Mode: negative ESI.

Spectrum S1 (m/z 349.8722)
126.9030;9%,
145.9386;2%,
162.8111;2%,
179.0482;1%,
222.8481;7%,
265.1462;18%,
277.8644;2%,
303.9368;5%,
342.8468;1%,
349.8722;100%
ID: Reads as inorganic or metal-containing ion. Elutes at 1181 s. Energy setting: 25.

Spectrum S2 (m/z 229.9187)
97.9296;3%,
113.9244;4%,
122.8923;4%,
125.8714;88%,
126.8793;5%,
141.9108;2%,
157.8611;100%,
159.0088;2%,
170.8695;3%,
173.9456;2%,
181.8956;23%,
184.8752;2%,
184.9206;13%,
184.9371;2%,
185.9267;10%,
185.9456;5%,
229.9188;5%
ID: Reads as inorganic or metal-containing ion. The spectrum may be mixed. Elutes at 1182 s. Energy setting: 25.

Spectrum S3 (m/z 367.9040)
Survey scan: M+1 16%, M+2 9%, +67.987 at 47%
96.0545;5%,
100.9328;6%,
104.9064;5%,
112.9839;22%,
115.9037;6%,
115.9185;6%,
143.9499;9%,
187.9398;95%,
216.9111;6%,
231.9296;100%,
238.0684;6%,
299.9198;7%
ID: Reads as inorganic or metal-containing ion. Elutes at 1182 s. Energy setting: 25.

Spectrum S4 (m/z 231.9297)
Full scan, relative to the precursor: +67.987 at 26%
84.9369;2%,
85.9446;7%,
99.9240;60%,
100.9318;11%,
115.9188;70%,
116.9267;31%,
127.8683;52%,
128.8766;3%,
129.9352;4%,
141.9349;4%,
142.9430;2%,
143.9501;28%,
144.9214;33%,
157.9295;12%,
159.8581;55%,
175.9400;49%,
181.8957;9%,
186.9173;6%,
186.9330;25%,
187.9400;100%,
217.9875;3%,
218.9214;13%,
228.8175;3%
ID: Reads as inorganic or metal-containing ion. Elutes at 1182 s. Energy setting: 25.

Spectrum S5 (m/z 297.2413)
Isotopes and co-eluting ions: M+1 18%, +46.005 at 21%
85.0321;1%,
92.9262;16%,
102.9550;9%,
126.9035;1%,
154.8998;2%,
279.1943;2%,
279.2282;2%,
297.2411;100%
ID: Reads as inorganic or metal-containing ion. Elutes at 1182 s. Energy setting: 25.

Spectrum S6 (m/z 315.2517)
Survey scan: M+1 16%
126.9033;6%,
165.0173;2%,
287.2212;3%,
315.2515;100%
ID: Ion formula probably C18H35O4-. This scan alone may not settle the call. Elutes at 1182 s. Energy setting: 25.

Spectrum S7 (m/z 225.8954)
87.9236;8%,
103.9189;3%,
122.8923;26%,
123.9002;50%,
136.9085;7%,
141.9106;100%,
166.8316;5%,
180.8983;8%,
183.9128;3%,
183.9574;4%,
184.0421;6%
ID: Reads as inorganic or metal-containing ion. Elutes at 1183 s. Energy setting: 25.

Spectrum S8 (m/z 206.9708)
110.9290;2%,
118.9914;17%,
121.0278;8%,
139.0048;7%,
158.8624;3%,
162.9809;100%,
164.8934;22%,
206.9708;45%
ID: Reads as inorganic or metal-containing ion. Elutes at 1183 s. Energy setting: 25.

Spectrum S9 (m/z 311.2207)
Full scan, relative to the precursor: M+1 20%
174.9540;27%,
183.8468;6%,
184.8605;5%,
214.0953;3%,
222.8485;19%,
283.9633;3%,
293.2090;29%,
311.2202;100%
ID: A weak lead: FA 18:2;O2, C18H32O4, [M-H]-. Elutes at 1183 s. Energy setting: 25.

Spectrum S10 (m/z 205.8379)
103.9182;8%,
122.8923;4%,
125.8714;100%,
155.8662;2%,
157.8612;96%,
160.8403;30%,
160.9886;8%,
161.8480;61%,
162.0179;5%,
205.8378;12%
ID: Reads as inorganic or metal-containing ion. Elutes at 1183 s. Energy setting: 25.

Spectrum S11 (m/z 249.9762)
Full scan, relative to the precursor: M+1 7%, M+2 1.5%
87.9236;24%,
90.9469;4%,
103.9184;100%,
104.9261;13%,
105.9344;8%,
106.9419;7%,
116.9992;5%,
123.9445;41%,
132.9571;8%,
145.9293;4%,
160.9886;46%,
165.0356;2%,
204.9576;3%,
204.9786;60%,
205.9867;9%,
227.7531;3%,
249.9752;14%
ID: Reads as inorganic or metal-containing ion. Elutes at 1184 s. Energy setting: 25.

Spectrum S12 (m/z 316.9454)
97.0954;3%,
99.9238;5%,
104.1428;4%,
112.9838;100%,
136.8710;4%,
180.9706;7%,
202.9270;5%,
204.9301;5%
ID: Reads as inorganic or metal-containing ion. The spectrum may be mixed. Elutes at 1184 s. Energy setting: 25.

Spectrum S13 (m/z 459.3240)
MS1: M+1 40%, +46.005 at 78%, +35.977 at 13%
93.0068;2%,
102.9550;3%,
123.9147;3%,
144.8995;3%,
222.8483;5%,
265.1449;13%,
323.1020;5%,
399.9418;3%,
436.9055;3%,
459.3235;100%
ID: Ion formula probably C32H43O2-. Another ion of the same compound would help confirm this. Elutes at 1184 s. Energy setting: 25.

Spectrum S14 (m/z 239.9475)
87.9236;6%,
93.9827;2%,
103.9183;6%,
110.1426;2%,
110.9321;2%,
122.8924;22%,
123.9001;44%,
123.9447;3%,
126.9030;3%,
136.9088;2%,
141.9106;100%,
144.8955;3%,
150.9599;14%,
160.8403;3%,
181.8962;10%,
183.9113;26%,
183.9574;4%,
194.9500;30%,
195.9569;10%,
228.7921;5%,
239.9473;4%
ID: Reads as inorganic or metal-containing ion. Elutes at 1185 s. Energy setting: 25.

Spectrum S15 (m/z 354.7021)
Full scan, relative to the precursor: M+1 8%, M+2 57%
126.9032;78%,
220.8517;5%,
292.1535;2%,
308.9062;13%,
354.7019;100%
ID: Reads as inorganic or metal-containing ion. Elutes at 1185 s. Energy setting: 25.

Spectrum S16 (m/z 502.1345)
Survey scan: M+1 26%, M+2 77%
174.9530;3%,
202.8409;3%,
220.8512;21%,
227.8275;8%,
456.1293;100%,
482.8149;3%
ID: Mass differences fit CH2O2 to 456.1293. Elutes at 1185 s. Energy setting: 25.

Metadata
Sample origin: Mus musculus
MS platform: Thermo Q Exactive Plus Orbitrap
Genotype: LBP overexpression knock-in (LBP KI/KI)
Treatment: high-fat diet
Method: negative mode, reversed phase C18
Material: liver
Time: 16 weeks
Run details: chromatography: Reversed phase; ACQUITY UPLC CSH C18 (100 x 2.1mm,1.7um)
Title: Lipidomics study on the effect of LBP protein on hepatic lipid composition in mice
